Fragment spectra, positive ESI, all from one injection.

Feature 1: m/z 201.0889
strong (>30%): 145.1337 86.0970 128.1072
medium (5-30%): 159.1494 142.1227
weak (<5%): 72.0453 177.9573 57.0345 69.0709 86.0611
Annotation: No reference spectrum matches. No formula scored well. Small ions: 86.0970 C5H12N+. RT 315 s.

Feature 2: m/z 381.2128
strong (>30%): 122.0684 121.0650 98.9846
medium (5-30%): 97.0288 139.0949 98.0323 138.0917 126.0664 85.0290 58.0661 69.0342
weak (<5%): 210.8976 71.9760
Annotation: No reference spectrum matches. No formula scored well. Small ions: 138.0917 C8H12NO+, 126.0664 C5H8N3O+, 121.0650 C8H9O+, 97.0288 C5H5O2+, 85.0290 C4H5O2+, 69.0342 C4H5O+. RT 328 s.

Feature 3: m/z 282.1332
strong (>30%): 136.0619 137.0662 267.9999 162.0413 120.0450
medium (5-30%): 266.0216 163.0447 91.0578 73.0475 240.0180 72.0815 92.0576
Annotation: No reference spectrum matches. No formula scored well. Small ions: 162.0413 C6H4N5O+, 136.0619 C5H6N5+, 72.0815 C4H10N+. RT 317 s.

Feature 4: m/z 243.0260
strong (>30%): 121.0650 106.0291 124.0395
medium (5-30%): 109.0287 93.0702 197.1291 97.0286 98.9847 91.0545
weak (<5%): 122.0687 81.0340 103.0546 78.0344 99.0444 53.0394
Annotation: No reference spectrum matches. Tentative formulas, best first: C9H11N2O2S2+ (81% of fragment height). Small ions: 124.0395 C6H6NO2+, 109.0287 C6H5O2+, 97.0286 C5H5O2+, 91.0545 C7H7+. RT 315 s.

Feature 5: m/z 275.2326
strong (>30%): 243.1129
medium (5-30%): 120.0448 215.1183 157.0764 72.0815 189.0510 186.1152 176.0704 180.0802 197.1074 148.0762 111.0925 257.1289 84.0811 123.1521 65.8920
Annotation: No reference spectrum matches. No formula scored well. Small ions: 84.0811 C5H10N+, 72.0815 C4H10N+. RT 300 s.

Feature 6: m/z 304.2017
strong (>30%): 102.0918 [C5H12NO+] 103.0949 123.1171 [C9H15+]
medium (5-30%): 104.0971 124.1204 304.2024 [C17H26N3O2+ (precursor)] 62.0607 [C2H8NO+] 81.0704 [C6H9+] 84.0811 [C5H10N+]
weak (<5%): 125.1239 142.0868 156.1010 92.0305
Annotation: Tentative composition C17H26N3O2+. (p = 0.62). RT 285 s.

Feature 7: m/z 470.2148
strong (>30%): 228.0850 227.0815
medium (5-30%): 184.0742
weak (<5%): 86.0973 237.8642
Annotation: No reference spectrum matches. No formula scored well. RT 353 s.

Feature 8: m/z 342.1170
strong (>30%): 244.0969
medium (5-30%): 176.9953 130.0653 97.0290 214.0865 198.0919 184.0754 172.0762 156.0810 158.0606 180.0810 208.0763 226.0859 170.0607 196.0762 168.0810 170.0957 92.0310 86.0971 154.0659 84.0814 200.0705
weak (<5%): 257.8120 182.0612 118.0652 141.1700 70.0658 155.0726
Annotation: Likely calcium adduct ion: CaC13H24N3O3S+. (p = 0.54). RT 367 s.

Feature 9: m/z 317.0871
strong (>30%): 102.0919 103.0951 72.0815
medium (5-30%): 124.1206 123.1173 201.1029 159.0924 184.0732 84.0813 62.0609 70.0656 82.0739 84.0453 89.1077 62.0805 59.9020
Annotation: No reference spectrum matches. No formula scored well. Small ions: 159.0924 C10H11N2+, 102.0919 C5H12NO+, 89.1077 C4H13N2+, 84.0813 C5H10N+, 72.0815 C4H10N+, 70.0656 C4H8N+. RT 357 s.

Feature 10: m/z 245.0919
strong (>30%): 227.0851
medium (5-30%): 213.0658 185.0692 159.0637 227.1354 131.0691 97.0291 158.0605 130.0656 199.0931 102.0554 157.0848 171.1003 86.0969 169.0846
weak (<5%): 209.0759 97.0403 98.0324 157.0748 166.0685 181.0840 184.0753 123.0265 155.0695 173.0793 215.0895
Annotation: Tentative composition C13H13N2O3+. RT 370 s.

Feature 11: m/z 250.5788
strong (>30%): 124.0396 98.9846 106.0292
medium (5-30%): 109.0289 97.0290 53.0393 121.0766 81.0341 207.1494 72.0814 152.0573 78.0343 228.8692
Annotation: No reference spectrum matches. No formula scored well. RT 315 s.

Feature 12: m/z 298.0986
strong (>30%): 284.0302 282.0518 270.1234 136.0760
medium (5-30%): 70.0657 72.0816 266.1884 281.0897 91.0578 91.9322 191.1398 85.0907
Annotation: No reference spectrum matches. No formula scored well. Small ions: 72.0816 C4H10N+, 70.0657 C4H8N+. RT 289 s.

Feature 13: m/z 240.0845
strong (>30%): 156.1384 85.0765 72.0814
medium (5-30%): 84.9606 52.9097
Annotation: Composition C9H15NNaO5+; not identified further. This ion alone may not settle the call. RT 330 s.

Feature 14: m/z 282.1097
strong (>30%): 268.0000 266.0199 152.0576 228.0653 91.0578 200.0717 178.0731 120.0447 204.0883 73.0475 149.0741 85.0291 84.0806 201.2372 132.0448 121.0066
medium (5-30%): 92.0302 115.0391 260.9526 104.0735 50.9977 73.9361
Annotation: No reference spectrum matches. No formula scored well. Small ions: 115.0391 C5H7O3+, 85.0291 C4H5O2+, 84.0806 C5H10N+. RT 298 s.

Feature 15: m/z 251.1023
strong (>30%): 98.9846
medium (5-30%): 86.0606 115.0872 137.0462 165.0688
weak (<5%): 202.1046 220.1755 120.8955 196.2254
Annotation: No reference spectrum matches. No formula scored well. Small ions: 115.0872 C5H11N2O+, 86.0606 C4H8NO+. RT 312 s.

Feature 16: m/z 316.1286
strong (>30%): 102.0918 [C5H12NO+]
medium (5-30%): 123.1173 86.0971 [C5H12N+] 81.0706 [C6H9+] 62.0611 [C2H8NO+] 84.0817 [C5H10N+] 115.0395 [C5H7O3+] 72.0818 [C4H10N+]
weak (<5%): 57.0111 200.9045 133.0925
Annotation: Tentative composition C16H18N3O4+. (p = 0.61). RT 361 s.
Structure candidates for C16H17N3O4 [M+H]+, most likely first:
  PyroGlu-Trp, O=C1CCC(C(=O)NC(Cc2c[nH]c3ccccc23)C(=O)O)N1 0.41
  something else 0.59

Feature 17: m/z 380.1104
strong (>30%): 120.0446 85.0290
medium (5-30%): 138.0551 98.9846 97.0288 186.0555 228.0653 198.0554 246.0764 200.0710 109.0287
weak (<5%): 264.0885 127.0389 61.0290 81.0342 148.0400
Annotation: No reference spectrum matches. Tentative formulas, best first: C14H23NO9P+ (97% of fragment height); C19H19NNaO6+ (97% of fragment height). Small ions: 138.0551 C7H8NO2+, 109.0287 C6H5O2+, 97.0288 C5H5O2+, 85.0290 C4H5O2+. RT 295 s.

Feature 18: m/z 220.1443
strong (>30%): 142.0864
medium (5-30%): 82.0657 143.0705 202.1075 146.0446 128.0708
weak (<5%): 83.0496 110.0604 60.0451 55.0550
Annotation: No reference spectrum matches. No formula scored well. Small ions: 82.0657 C5H8N+. RT 298 s.

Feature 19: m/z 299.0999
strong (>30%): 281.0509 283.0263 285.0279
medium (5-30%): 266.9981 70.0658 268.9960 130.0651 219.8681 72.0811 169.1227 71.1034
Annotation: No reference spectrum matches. No formula scored well. Small ions: 130.0651 C9H8N+, 72.0811 C4H10N+, 70.0658 C4H8N+. RT 289 s.

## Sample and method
Source: Caenorhabditis elegans
Instrument: Q Exactive HF
Preparation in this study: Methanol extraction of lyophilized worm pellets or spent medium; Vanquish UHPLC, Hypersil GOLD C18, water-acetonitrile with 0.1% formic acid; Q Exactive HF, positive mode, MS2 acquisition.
Method: MS2 acquisition: prm
Genotype: wild type (N2)
Material: worm body (endo-metabolome)
Dataset: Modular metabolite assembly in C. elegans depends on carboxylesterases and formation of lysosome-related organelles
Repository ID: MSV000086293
